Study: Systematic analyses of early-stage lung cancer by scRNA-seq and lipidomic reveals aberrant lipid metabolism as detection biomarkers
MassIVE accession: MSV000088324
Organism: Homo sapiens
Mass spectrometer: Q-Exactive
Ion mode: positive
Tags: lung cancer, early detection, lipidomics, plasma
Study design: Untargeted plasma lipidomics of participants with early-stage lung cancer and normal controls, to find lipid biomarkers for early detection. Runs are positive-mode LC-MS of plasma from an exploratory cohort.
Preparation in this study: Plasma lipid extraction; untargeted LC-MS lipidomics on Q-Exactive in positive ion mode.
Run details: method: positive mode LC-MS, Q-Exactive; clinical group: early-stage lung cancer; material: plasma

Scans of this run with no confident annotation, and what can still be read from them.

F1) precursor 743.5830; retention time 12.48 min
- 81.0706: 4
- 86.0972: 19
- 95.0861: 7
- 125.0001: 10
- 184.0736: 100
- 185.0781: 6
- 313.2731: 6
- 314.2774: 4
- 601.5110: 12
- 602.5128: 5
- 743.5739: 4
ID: Fragments with one fitting formula: 95.0861 C7H11+, 86.0972 C5H12N+. No confident formula. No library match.

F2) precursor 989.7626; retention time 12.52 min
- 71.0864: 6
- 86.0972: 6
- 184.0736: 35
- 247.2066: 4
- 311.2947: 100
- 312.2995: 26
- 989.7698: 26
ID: Fragments with one fitting formula: 86.0972 C5H12N+, 71.0864 C5H11+. No confident formula. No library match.

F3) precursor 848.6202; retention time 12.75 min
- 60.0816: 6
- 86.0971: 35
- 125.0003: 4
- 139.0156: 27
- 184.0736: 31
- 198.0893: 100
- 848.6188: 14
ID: Ion C49H87NO8P+, likely [M+H]+ of C49H86NO8P; structure open. A better scan would help confirm this.
Fragment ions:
- 60.0816 C3H10N+
- 86.0971 C5H12N+
- 125.0003 C2H6O4P+
- 139.0156 C3H8O4P+
- 184.0736 C5H15NO4P+
- 198.0893 C6H17NO4P+
- 848.6188 C49H87NO8P+ precursor

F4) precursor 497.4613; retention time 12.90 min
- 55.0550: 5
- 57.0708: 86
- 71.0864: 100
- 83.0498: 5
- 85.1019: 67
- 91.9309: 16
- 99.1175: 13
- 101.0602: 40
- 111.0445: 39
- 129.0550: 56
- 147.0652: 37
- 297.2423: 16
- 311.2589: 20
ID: Fragments with one fitting formula: 99.1175 C7H15+, 85.1019 C6H13+, 83.0498 C5H7O+, 71.0864 C5H11+, 57.0708 C4H9+, 55.0550 C4H7+. No confident formula. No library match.

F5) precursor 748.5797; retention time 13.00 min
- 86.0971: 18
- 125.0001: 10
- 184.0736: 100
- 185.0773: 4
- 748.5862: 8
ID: Tentatively the lipid PC 33:0 (C41H82NO8P, [M+H]+). A better scan would help confirm this.
Fragment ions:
- 86.0971 C5H12N+
- 125.0001 C2H6O4P+
- 184.0736 C5H15NO4P+
- 748.5862 C41H83NO8P+ precursor

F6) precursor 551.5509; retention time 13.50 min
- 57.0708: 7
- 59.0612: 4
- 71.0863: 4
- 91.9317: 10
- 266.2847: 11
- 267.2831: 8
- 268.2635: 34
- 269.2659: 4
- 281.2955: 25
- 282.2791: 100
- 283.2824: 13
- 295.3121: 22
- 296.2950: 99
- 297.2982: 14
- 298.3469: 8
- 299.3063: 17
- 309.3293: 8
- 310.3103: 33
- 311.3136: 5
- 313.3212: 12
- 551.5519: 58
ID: Tentatively N-[2-(hexadecanoylamino)ethyl]heptadecanamide, CCCCCCCCCCCCCCCCC(=O)NCCNC(=O)CCCCCCCCCCCCCCC or a related isomer (C35H70N2O2, [M+H]+).
Candidates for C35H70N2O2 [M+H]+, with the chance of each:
- 0.55 N-[2-(hexadecanoylamino)ethyl]heptadecanamide, CCCCCCCCCCCCCCCCC(=O)NCCNC(=O)CCCCCCCCCCCCCCC
- 0.08 N-[3-(hexadecanoylamino)propyl]hexadecanamide, CCCCCCCCCCCCCCCC(=O)NCCCNC(=O)CCCCCCCCCCCCCCC
- 0.37 none of these
Fragment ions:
- 57.0708 C4H9+
- 59.0612 C2H7N2+
- 71.0863 C5H11+
- 266.2847 C18H36N+
- 268.2635 C17H34NO+
- 281.2955 C18H37N2+
- 282.2791 C18H36NO+
- 295.3121 C19H39N2+
- 296.2950 C19H38NO+
- 298.3469 C20H44N+
- 299.3063 C18H39N2O+
- 309.3293 C20H41N2+
- 310.3103 C20H40NO+
- 313.3212 C19H41N2O+
- 551.5519 C35H71N2O2+ precursor

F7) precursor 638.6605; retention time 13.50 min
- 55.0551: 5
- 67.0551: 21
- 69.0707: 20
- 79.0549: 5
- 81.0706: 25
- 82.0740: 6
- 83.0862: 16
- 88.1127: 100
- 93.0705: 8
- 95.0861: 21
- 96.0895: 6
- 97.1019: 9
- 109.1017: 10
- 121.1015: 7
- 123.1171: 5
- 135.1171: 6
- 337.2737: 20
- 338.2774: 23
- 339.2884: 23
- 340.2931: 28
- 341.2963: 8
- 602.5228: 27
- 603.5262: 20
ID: Fragments with one fitting formula: 135.1171 C10H15+, 121.1015 C9H13+, 109.1017 C8H13+, 97.1019 C7H13+, 95.0861 C7H11+, 93.0705 C7H9+, 88.1127 C5H14N+, 83.0862 C6H11+, 81.0706 C6H9+, 69.0707 C5H9+, 67.0551 C5H7+. Ranked ion formulas (unconfirmed): C45H84N+ 0.15. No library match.

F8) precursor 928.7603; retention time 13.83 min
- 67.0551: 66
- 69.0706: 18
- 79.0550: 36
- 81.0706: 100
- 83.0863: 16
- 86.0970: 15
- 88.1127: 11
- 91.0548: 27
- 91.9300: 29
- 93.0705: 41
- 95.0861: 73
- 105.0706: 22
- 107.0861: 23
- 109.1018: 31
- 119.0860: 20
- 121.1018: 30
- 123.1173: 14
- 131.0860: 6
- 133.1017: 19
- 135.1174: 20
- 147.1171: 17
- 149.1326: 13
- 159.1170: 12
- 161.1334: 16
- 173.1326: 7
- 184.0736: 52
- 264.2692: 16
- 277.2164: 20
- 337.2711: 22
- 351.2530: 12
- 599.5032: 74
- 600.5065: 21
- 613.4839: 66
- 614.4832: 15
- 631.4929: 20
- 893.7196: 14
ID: Fragments with one fitting formula: 161.1334 C12H17+, 159.1170 C12H15+, 149.1326 C11H17+, 147.1171 C11H15+, 135.1174 C10H15+, 133.1017 C10H13+, 131.0860 C10H11+, 123.1173 C9H15+, 121.1018 C9H13+, 119.0860 C9H11+, 109.1018 C8H13+, 107.0861 C8H11+, 105.0706 C8H9+, 95.0861 C7H11+, 93.0705 C7H9+, 91.0548 C7H7+, 88.1127 C5H14N+, 86.0970 C5H12N+, 83.0863 C6H11+, 81.0706 C6H9+, 79.0550 C6H7+, 69.0706 C5H9+, 67.0551 C5H7+. No confident formula. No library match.

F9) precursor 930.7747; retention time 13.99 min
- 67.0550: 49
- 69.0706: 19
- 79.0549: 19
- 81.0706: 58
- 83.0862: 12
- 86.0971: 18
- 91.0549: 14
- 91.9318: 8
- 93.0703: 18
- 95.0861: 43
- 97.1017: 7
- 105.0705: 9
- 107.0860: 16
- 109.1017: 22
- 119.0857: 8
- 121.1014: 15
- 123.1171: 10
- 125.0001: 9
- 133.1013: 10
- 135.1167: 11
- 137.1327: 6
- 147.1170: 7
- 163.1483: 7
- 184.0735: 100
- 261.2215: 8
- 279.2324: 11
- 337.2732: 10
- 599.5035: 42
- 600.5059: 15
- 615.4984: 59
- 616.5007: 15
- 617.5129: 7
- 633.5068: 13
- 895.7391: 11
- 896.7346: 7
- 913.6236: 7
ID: Neutral losses: H2O + NH3 to 895.7391. Fragments with one fitting formula: 163.1483 C12H19+, 147.1170 C11H15+, 137.1327 C10H17+, 135.1167 C10H15+, 133.1013 C10H13+, 123.1171 C9H15+, 121.1014 C9H13+, 119.0857 C9H11+, 109.1017 C8H13+, 107.0860 C8H11+, 105.0705 C8H9+, 97.1017 C7H13+, 95.0861 C7H11+, 93.0703 C7H9+, 91.0549 C7H7+, 86.0971 C5H12N+, 83.0862 C6H11+, 81.0706 C6H9+, 79.0549 C6H7+, 69.0706 C5H9+, 67.0550 C5H7+. No confident formula. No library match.

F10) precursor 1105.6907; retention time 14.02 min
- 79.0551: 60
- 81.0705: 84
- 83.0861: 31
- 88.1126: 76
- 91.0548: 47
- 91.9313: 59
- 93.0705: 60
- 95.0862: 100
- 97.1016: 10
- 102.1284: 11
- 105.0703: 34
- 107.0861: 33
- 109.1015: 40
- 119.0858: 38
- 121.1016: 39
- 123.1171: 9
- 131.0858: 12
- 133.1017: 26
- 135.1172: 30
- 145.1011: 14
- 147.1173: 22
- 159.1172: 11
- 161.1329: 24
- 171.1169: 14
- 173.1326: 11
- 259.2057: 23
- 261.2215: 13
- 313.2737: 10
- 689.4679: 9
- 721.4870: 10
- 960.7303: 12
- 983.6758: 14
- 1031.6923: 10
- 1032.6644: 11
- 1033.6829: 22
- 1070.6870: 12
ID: Fragments with one fitting formula: 161.1329 C12H17+, 159.1172 C12H15+, 147.1173 C11H15+, 135.1172 C10H15+, 133.1017 C10H13+, 131.0858 C10H11+, 123.1171 C9H15+, 121.1016 C9H13+, 119.0858 C9H11+, 109.1015 C8H13+, 107.0861 C8H11+, 105.0703 C8H9+, 102.1284 C6H16N+, 97.1016 C7H13+, 95.0862 C7H11+, 93.0705 C7H9+, 91.0548 C7H7+, 88.1126 C5H14N+, 83.0861 C6H11+, 81.0705 C6H9+, 79.0551 C6H7+. No confident formula. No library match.

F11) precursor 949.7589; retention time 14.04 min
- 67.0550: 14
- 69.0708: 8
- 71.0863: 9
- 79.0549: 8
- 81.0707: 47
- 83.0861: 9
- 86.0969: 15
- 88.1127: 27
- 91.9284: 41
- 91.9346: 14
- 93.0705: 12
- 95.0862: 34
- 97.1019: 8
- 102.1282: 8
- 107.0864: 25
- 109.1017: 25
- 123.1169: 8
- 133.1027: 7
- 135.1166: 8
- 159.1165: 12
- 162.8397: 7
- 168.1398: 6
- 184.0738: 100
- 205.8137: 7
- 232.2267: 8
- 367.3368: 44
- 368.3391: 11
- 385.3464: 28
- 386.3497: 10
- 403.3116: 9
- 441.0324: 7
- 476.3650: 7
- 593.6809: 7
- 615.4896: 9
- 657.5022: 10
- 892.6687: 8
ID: Fragments with one fitting formula: 168.1398 C10H18NO+, 133.1027 C10H13+, 123.1169 C9H15+, 109.1017 C8H13+, 107.0864 C8H11+, 102.1282 C6H16N+, 97.1019 C7H13+, 95.0862 C7H11+, 93.0705 C7H9+, 88.1127 C5H14N+, 86.0969 C5H12N+, 83.0861 C6H11+, 81.0707 C6H9+, 79.0549 C6H7+, 71.0863 C5H11+, 69.0708 C5H9+, 67.0550 C5H7+. No confident formula. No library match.

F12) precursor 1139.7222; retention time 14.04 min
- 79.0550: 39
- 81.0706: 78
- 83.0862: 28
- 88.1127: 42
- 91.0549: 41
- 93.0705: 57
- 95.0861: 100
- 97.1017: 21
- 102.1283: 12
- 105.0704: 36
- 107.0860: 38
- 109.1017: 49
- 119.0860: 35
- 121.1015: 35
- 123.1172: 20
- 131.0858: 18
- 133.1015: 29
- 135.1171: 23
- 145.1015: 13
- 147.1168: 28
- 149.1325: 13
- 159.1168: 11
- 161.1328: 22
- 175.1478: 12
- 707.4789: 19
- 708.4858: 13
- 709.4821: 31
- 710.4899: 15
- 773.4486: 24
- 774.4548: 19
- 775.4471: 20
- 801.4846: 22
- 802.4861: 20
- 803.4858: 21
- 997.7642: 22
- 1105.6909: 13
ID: Fragments with one fitting formula: 161.1328 C12H17+, 159.1168 C12H15+, 149.1325 C11H17+, 147.1168 C11H15+, 145.1015 C11H13+, 135.1171 C10H15+, 133.1015 C10H13+, 131.0858 C10H11+, 123.1172 C9H15+, 121.1015 C9H13+, 119.0860 C9H11+, 109.1017 C8H13+, 107.0860 C8H11+, 105.0704 C8H9+, 102.1283 C6H16N+, 97.1017 C7H13+, 95.0861 C7H11+, 93.0705 C7H9+, 91.0549 C7H7+, 88.1127 C5H14N+, 83.0862 C6H11+, 81.0706 C6H9+, 79.0550 C6H7+. No confident formula. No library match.

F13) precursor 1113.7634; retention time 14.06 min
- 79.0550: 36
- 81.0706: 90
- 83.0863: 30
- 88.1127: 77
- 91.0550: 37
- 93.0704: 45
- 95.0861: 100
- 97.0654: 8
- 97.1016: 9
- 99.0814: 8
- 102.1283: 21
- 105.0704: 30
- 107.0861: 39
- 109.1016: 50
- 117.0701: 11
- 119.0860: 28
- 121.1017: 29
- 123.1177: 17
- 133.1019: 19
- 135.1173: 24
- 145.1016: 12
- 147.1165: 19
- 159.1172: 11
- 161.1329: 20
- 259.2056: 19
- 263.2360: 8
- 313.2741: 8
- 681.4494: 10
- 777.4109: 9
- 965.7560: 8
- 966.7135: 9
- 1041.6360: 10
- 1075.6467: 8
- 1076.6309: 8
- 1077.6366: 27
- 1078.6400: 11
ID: Fragments with one fitting formula: 161.1329 C12H17+, 159.1172 C12H15+, 145.1016 C11H13+, 135.1173 C10H15+, 133.1019 C10H13+, 123.1177 C9H15+, 121.1017 C9H13+, 119.0860 C9H11+, 117.0701 C9H9+, 109.1016 C8H13+, 107.0861 C8H11+, 105.0704 C8H9+, 102.1283 C6H16N+, 99.0814 C6H11O+, 97.1016 C7H13+, 95.0861 C7H11+, 93.0704 C7H9+, 91.0550 C7H7+, 88.1127 C5H14N+, 83.0863 C6H11+, 81.0706 C6H9+, 79.0550 C6H7+. No confident formula. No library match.

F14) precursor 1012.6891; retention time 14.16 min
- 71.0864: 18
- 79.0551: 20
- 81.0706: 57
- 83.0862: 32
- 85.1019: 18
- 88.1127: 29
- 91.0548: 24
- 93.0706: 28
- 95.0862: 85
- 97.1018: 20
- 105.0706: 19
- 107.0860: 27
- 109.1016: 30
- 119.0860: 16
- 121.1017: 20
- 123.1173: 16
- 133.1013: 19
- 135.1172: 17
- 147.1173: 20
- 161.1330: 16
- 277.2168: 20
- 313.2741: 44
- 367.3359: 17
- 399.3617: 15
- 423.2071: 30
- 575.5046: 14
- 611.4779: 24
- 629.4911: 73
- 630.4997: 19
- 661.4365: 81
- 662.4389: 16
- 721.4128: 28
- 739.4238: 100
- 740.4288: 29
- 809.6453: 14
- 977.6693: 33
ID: Fragments with one fitting formula: 161.1330 C12H17+, 147.1173 C11H15+, 135.1172 C10H15+, 133.1013 C10H13+, 123.1173 C9H15+, 121.1017 C9H13+, 119.0860 C9H11+, 109.1016 C8H13+, 107.0860 C8H11+, 105.0706 C8H9+, 97.1018 C7H13+, 95.0862 C7H11+, 93.0706 C7H9+, 91.0548 C7H7+, 88.1127 C5H14N+, 85.1019 C6H13+, 83.0862 C6H11+, 81.0706 C6H9+, 79.0551 C6H7+, 71.0864 C5H11+. No confident formula. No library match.

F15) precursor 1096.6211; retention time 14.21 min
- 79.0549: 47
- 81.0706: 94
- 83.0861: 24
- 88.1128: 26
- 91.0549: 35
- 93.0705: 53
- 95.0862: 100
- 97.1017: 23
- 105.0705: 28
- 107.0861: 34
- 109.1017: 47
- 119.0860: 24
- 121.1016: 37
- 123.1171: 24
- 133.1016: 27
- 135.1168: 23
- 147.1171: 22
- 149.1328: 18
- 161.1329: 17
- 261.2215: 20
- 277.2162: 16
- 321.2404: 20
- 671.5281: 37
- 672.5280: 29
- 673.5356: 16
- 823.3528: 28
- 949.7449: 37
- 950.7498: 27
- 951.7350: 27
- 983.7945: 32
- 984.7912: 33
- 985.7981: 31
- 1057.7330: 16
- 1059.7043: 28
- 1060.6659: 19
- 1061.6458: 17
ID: Fragments with one fitting formula: 161.1329 C12H17+, 149.1328 C11H17+, 147.1171 C11H15+, 135.1168 C10H15+, 133.1016 C10H13+, 123.1171 C9H15+, 121.1016 C9H13+, 119.0860 C9H11+, 109.1017 C8H13+, 107.0861 C8H11+, 105.0705 C8H9+, 97.1017 C7H13+, 95.0862 C7H11+, 93.0705 C7H9+, 91.0549 C7H7+, 88.1128 C5H14N+, 83.0861 C6H11+, 81.0706 C6H9+, 79.0549 C6H7+. No confident formula. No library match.

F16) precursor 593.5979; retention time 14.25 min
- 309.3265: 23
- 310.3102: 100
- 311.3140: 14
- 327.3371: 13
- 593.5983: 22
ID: [M+H]+ of C38H76N2O2; probably CCCCCCCCCCCCCCCCCC(=O)NCCNC(=O)CCCCCCCCCCCCCCCCC or a near isomer.
Candidates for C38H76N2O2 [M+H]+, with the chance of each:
- 0.75 CCCCCCCCCCCCCCCCCC(=O)NCCNC(=O)CCCCCCCCCCCCCCCCC
- 0.25 none of these
Fragment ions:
- 309.3265 C20H41N2+
- 310.3102 C20H40NO+
- 327.3371 C20H43N2O+
- 593.5983 C38H77N2O2+ precursor
